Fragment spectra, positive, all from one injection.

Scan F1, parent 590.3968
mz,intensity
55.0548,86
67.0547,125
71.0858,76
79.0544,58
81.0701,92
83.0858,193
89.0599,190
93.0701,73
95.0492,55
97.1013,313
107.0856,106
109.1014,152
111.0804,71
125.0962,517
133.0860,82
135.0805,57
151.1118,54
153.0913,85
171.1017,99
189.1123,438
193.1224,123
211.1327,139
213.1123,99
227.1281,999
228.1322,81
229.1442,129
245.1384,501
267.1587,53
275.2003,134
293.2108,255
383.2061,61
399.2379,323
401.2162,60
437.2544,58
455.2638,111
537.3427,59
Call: Low-mass fragments fit 109.1014 C8H13+, 107.0856 C8H11+, 97.1013 C7H13+, 93.0701 C7H9+, 89.0599 C4H9O2+, 83.0858 C6H11+, 81.0701 C6H9+, 79.0544 C6H7+, 71.0858 C5H11+, 67.0547 C5H7+, 55.0548 C4H7+. RT 285 s.

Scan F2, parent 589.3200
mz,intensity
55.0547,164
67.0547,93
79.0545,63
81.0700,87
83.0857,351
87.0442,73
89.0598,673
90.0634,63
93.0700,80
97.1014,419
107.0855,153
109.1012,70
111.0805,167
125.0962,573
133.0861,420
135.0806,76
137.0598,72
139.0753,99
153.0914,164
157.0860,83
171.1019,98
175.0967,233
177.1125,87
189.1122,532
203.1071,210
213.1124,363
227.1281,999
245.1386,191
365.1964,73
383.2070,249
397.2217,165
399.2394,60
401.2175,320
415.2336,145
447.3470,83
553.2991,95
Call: Ion formula probably C29H49O12+. RT 284 s.
Annotated peaks: 55.0547 = C4H7+; 67.0547 = C5H7+; 79.0545 = C6H7+; 81.0700 = C6H9+; 83.0857 = C6H11+; 87.0442 = C4H7O2+; 89.0598 = C4H9O2+; 93.0700 = C7H9+; 97.1014 = C7H13+; 107.0855 = C8H11+; 109.1012 = C8H13+; 111.0805 = C7H11O+; 125.0962 = C8H13O+; 133.0861 = C6H13O3+; 135.0806 = C9H11O+; 137.0598 = C8H9O2+; 139.0753 = C8H11O2+; 153.0914 = C9H13O2+; 157.0860 = C8H13O3+; 171.1019 = C9H15O3+; 175.0967 = C8H15O4+; 177.1125 = C8H17O4+; 189.1122 = C9H17O4+; 203.1071 = C13H15O2+; 213.1124 = C11H17O4+; 227.1281 = C12H19O4+; 245.1386 = C12H21O5+; 365.1964 = C20H29O6+; 383.2070 = C20H31O7+; 397.2217 = C21H33O7+; 399.2394 = C21H35O7+; 401.2175 = C20H33O8+; 415.2336 = C21H35O8+; 553.2991 = C29H45O10+ (loss of 2 H2O)

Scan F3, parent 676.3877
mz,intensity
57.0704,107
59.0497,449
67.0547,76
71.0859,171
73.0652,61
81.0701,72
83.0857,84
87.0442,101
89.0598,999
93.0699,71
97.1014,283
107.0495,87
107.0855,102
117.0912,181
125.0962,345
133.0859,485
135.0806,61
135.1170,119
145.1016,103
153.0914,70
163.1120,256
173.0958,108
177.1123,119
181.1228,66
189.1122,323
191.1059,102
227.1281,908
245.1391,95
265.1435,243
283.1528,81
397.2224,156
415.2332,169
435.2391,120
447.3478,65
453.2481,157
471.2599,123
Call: Likely formula C33H54O13 ([M+NH4]+, ion C33H58NO13+). A better scan would help confirm this. Confidence 0.71. RT 285 s.
Annotated peaks: 57.0704 = C4H9+; 59.0497 = C3H7O+; 67.0547 = C5H7+; 71.0859 = C5H11+; 73.0652 = C4H9O+; 81.0701 = C6H9+; 83.0857 = C6H11+; 87.0442 = C4H7O2+; 89.0598 = C4H9O2+; 93.0699 = C7H9+; 97.1014 = C7H13+; 107.0495 = C7H7O+; 107.0855 = C8H11+; 117.0912 = C6H13O2+; 125.0962 = C8H13O+; 133.0859 = C6H13O3+; 135.0806 = C9H11O+; 135.1170 = C10H15+; 145.1016 = C11H13+; 153.0914 = C9H13O2+; 163.1120 = C11H15O+; 173.0958 = C12H13O+; 177.1123 = C8H17O4+; 181.1228 = C11H17O2+; 189.1122 = C9H17O4+; 191.1059 = C12H15O2+; 227.1281 = C12H19O4+; 245.1391 = C12H21O5+; 265.1435 = C15H21O4+; 397.2224 = C21H33O7+; 415.2332 = C21H35O8+; 447.3478 = C28H47O4+; 453.2481 = C24H37O8+; 471.2599 = C24H39O9+

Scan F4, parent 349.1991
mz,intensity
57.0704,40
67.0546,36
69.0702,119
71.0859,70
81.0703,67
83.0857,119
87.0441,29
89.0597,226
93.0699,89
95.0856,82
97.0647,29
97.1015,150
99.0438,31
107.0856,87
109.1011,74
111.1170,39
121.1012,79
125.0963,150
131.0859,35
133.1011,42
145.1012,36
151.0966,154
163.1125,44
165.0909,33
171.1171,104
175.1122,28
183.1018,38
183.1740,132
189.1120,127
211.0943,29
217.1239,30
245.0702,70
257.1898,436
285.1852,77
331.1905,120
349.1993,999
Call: Ion formula probably C20H29O5+. A better scan would help confirm this. Confidence 0.73. RT 286 s.
Annotated peaks: 57.0704 = C4H9+; 67.0546 = C5H7+; 69.0702 = C5H9+; 71.0859 = C5H11+; 81.0703 = C6H9+; 83.0857 = C6H11+; 87.0441 = C4H7O2+; 93.0699 = C7H9+; 95.0856 = C7H11+; 97.0647 = C6H9O+; 97.1015 = C7H13+; 99.0438 = C5H7O2+; 107.0856 = C8H11+; 109.1011 = C8H13+; 111.1170 = C8H15+; 121.1012 = C9H13+; 125.0963 = C8H13O+; 131.0859 = C10H11+; 133.1011 = C10H13+; 145.1012 = C11H13+; 151.0966 = C6H15O4+; 163.1125 = C11H15O+; 165.0909 = C10H13O2+; 171.1171 = C13H15+; 175.1122 = C12H15O+; 183.1018 = C10H15O3+; 183.1740 = C12H23O+; 189.1120 = C9H17O4+; 257.1898 = C18H25O+ (loss of C2H4O4); 285.1852 = C19H25O2+ (loss of CH2O2 + H2O); 331.1905 = C20H27O4+ (loss of H2O); 349.1993 = precursor

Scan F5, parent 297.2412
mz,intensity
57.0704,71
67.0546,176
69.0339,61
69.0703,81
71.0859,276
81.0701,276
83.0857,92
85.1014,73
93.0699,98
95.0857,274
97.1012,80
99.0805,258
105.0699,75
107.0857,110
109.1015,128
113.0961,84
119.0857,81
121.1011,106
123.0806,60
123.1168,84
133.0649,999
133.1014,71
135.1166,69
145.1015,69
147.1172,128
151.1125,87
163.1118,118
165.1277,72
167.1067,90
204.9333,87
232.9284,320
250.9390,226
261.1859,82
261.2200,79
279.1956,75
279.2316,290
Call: Ion formula probably C18H33O3+. Confidence 0.75. RT 284 s.
Annotated peaks: 57.0704 = C4H9+; 67.0546 = C5H7+; 69.0339 = C4H5O+; 69.0703 = C5H9+; 71.0859 = C5H11+; 81.0701 = C6H9+; 83.0857 = C6H11+; 85.1014 = C6H13+; 93.0699 = C7H9+; 95.0857 = C7H11+; 97.1012 = C7H13+; 99.0805 = C6H11O+; 105.0699 = C8H9+; 107.0857 = C8H11+; 109.1015 = C8H13+; 113.0961 = C7H13O+; 119.0857 = C9H11+; 121.1011 = C9H13+; 123.0806 = C8H11O+; 123.1168 = C9H15+; 133.0649 = C9H9O+; 133.1014 = C10H13+; 135.1166 = C10H15+; 145.1015 = C11H13+; 147.1172 = C11H15+; 151.1125 = C10H15O+; 163.1118 = C11H15O+; 165.1277 = C11H17O+; 167.1067 = C10H15O2+; 279.2316 = C18H31O2+ (loss of H2O)

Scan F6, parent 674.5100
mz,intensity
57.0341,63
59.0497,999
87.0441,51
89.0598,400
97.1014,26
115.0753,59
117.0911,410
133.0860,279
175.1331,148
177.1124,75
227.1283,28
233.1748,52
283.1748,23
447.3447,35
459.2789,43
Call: [M+NH4]+ of C33H68O12, probably PPG (11), CC(O)COC(C)COC(C)COC(C)COC(C)COC(C)COC(C)COC(C)COC(C)COC(C)COC(C)CO. Likely class: Organooxygen compounds. Confidence 0.90. RT 284 s.
Ranked candidates for C33H68O12 [M+NH4]+: PPG (11), CC(O)COC(C)COC(C)COC(C)COC(C)COC(C)COC(C)COC(C)COC(C)COC(C)COC(C)CO, p=0.90; something else, p=0.10
Annotated peaks: 57.0341 = C3H5O+; 59.0497 = C3H7O+; 87.0441 = C4H7O2+; 89.0598 = C4H9O2+ (*COC(C)CO); 115.0753 = C6H11O2+; 117.0911 = C6H13O2+; 133.0860 = C6H13O3+; 175.1331 = C9H19O3+; 177.1124 = C8H17O4+; 233.1748 = C12H25O4+; 459.2789 = C20H43O11+

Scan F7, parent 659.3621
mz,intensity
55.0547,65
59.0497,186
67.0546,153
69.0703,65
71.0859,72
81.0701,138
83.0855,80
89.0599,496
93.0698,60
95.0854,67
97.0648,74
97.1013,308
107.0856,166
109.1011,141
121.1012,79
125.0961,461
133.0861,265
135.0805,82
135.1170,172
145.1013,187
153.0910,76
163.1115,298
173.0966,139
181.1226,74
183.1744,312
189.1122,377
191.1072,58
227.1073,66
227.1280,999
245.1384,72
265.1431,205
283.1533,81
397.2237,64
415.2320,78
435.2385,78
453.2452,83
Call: Low-mass fragments fit 145.1013 C11H13+, 135.1170 C10H15+, 121.1012 C9H13+, 109.1011 C8H13+, 107.0856 C8H11+, 97.1013 C7H13+, 95.0854 C7H11+, 93.0698 C7H9+, 89.0599 C4H9O2+, 83.0855 C6H11+, 81.0701 C6H9+, 71.0859 C5H11+, 69.0703 C5H9+, 67.0546 C5H7+, 59.0497 C3H7O+, 55.0547 C4H7+. Candidate ion formulas, none certain: C37H55O8S+ (score 0.48, explains 100%); C33H55O13+ (score 0.17, explains 97%). RT 286 s.

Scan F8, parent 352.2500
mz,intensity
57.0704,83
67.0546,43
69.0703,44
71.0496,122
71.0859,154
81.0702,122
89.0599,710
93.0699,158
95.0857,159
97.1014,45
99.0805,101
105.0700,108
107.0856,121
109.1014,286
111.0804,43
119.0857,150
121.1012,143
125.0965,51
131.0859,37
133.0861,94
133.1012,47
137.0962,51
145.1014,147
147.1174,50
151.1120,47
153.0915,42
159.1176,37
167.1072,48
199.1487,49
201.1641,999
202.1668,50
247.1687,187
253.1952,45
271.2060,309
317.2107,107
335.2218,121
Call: Ion formula probably C20H34NO4+. Confidence 0.60. RT 285 s.
Annotated peaks: 57.0704 = C4H9+; 67.0546 = C5H7+; 69.0703 = C5H9+; 71.0496 = C4H7O+; 71.0859 = C5H11+; 81.0702 = C6H9+; 93.0699 = C7H9+; 95.0857 = C7H11+; 97.1014 = C7H13+; 99.0805 = C6H11O+; 105.0700 = C8H9+; 107.0856 = C8H11+; 109.1014 = C8H13+; 111.0804 = C7H11O+; 119.0857 = C9H11+; 121.1012 = C9H13+; 125.0965 = C8H13O+; 133.1012 = C10H13+; 137.0962 = C9H13O+; 145.1014 = C11H13+; 147.1174 = C11H15+; 151.1120 = C10H15O+; 153.0915 = C9H13O2+; 167.1072 = C10H15O2+; 201.1641 = C15H21+; 247.1687 = C16H23O2+; 253.1952 = C19H25+ (loss of CH9NO4); 271.2060 = C19H27O+ (loss of CH7NO3); 317.2107 = C20H29O3+ (loss of H2O + NH3); 335.2218 = C20H31O4+ (loss of NH3)

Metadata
Source: Homo sapiens
Instrument: Q Exactive
Study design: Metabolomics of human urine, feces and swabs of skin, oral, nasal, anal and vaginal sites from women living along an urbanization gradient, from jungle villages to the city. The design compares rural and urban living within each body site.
Sample metadata: material: vagina; clinical group: healthy; extract: ethanol-water (9:1); method: C18 positive ESI, Q Exactive
Data set: Amerindians UrbanizationGradient
Tags: feces, urine, skin, urban
